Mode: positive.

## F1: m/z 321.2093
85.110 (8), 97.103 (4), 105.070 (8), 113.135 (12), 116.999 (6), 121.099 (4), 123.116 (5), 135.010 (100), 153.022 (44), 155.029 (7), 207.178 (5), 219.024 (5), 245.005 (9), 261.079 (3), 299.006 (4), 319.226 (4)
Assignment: Fragment formulas: 153.022 C4H9O4S+, 135.010 C4H7O3S+, 105.070 C8H9+. Best ion formula, uncertain: C16H33O4S+. RT 405 s.
Ranked candidates for C16H32O4S [M+H]+: 4-dodecylsulfonylbutanoic acid, CCCCCCCCCCCCS(=O)(=O)CCCC(=O)O 0.16; 3-dodecylsulfonyl-2-methylpropanoic acid, CCCCCCCCCCCCS(=O)(=O)CC(C)C(=O)O 0.10; none of these 0.74

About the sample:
Species: Homo sapiens
Acquired on: maXis
Sample: method: C18 reverse phase, ESI positive, maXis; dentition stage: Primary; clinical group: severe dental caries; material: saliva; extract: methanol-water (4:1)
Dataset: Children Saliva
Repository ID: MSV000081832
